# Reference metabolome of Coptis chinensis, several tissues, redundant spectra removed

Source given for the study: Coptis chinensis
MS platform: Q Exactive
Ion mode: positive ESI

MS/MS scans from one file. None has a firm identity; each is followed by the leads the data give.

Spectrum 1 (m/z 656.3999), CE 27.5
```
53.040 | 40 (C4H5+)
55.055 | 22
67.055 | 139 (C5H7+)
69.071 | 25
72.896 | 22
73.029 | 146 (C3H5O2+)
79.055 | 38
81.034 | 108 (C5H5O+)
81.071 | 171 (C6H9+)
83.086 | 27
85.029 | 292 (C4H5O2+)
91.055 | 22
93.070 | 48 (C7H9+)
95.086 | 130 (C7H11+)
97.029 | 37
99.045 | 1000 (C5H7O2+)
105.070 | 44 (C8H9+)
107.086 | 25
117.055 | 111 (C5H9O3+)
119.086 | 32
121.101 | 28
123.117 | 27
127.039 | 51 (C6H7O3+)
135.117 | 28
145.100 | 23
209.104 | 23
243.086 | 198 (C11H15O6+)
263.237 | 31
353.245 | 30
359.133 | 183 (C16H23O9+)
371.262 | 35
389.267 | 48
487.305 | 128
509.210 | 26
511.603 | 24
```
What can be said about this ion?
Best ion formula, uncertain: C34H58NO11+.

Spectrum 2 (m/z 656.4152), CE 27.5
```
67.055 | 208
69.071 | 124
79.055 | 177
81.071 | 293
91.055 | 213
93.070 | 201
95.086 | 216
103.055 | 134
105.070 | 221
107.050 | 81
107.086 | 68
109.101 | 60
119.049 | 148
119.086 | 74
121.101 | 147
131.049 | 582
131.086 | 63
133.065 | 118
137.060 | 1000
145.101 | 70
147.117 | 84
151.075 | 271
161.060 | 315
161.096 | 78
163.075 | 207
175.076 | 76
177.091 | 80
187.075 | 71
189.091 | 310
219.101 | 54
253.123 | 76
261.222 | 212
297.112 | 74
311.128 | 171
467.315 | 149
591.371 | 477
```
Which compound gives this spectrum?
Candidate ion formulas, none certain: C38H58NO8+ 0.58. Assuming C38H58NO8+: peaks explained: 591.371 C37H51O6+, 467.315 C30H43O4+, 311.128 C19H19O4+, 297.112 C18H17O4+, 261.222 C18H29O+, 253.123 C17H17O2+, 219.101 C13H15O3+, 189.091 C12H13O2+, 187.075 C12H11O2+, 177.091 C11H13O2+, 175.076 C11H11O2+, 163.075 C10H11O2+, 161.096 C11H13O+, 161.060 C10H9O2+, 151.075 C9H11O2+, 147.117 C11H15+, 145.101 C11H13+, 137.060 C8H9O2+, 133.065 C9H9O+, 131.086 C10H11+, 131.049 C9H7O+, 121.101 C9H13+, 119.086 C9H11+, 119.049 C8H7O+, 109.101 C8H13+, 107.086 C8H11+, 107.050 C7H7O+, 105.070 C8H9+, 103.055 C8H7+, 95.086 C7H11+, 93.070 C7H9+, 91.055 C7H7+, 81.071 C6H9+, 79.055 C6H7+, 69.071 C5H9+, 67.055 C5H7+.

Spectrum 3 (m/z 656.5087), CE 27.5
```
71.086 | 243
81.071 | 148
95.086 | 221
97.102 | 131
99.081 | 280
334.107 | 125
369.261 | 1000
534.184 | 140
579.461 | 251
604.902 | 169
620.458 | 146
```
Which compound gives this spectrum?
Best ion formula, uncertain: C37H70NO8+.

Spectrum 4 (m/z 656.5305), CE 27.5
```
57.071 | 352 (C4H9+)
69.071 | 37
71.086 | 425 (C5H11+)
73.066 | 43 (C4H9O+)
83.086 | 47 (C6H11+)
85.102 | 172 (C6H13+)
87.045 | 37
89.060 | 1000
97.102 | 36
102.060 | 30
112.876 | 24
117.091 | 39
133.086 | 329
177.113 | 126
218.953 | 28
221.138 | 57
237.206 | 29
278.081 | 384
306.076 | 767
308.091 | 186
313.310 | 36
357.336 | 61 (C22H45O3+)
415.255 | 39
530.223 | 30
639.503 | 468 (C34H71O10+ loss of NH3)
656.531 | 581 (precursor)
```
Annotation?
Best ion formula, uncertain: C34H74NO10+. The call may need more than this one scan.
Possible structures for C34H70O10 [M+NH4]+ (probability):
CCCCCCCCCCCCCCCCOCCOCCOCCOCCOCCOCCOCCOCCOCCO (0.21)
none of these (0.79)

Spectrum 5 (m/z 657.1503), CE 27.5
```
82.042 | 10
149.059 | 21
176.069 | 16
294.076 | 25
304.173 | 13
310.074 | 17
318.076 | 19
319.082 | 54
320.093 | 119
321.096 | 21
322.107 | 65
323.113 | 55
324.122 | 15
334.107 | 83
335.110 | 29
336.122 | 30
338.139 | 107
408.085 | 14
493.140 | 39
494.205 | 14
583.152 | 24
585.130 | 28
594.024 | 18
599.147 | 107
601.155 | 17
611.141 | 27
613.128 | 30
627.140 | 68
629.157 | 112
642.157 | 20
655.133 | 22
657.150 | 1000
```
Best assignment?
Mass differences fit CO to 629.157, CH2O to 627.140, C2H2O3 to 583.152.

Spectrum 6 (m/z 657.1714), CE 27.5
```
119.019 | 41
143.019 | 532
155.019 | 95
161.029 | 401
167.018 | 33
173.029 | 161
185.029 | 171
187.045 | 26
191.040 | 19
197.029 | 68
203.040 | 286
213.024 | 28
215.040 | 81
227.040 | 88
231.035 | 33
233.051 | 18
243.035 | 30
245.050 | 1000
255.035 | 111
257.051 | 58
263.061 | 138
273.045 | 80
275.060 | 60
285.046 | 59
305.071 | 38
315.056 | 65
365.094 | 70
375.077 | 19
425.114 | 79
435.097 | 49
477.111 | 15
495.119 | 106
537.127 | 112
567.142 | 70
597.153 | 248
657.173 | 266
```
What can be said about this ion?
Mass differences fit C2H4O2 to 597.153, C6H10O5 to 495.119.

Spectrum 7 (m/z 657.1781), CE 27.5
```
84.937 | 5
304.060 | 9
307.057 | 50 (C16H12NaO5+)
319.084 | 49
320.091 | 14
321.097 | 9 (C16H17O7+)
334.106 | 90 (C17H18O7+•)
335.111 | 9
336.122 | 60 (C17H20O7+•)
337.127 | 36 (C15H22NaO7+)
350.412 | 7
373.110 | 28 (C14H22NaO10+)
577.952 | 8
657.178 | 1000 (precursor)
```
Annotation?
Best ion formula, uncertain: C30H34NaO15+.
Possible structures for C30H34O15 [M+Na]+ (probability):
Linarin 4'''-acetate, COc1ccc(-c2cc(=O)c3c(O)cc(OC4OC(COC5OC(C)C(OC(C)=O)C(O)C5O)C(O)C(O)C4O)cc3o2)cc1 (0.14)
none of these (0.86)

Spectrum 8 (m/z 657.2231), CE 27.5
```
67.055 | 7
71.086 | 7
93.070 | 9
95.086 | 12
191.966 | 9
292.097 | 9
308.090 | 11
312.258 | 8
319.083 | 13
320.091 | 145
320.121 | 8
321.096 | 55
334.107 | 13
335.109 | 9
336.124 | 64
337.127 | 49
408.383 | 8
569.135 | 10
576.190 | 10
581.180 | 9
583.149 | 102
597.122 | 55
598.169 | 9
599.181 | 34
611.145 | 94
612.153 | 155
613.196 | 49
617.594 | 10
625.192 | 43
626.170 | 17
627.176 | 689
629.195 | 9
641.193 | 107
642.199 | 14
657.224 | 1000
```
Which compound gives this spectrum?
Candidate ion formulas, none certain: C39H33N2O8+ 0.13.
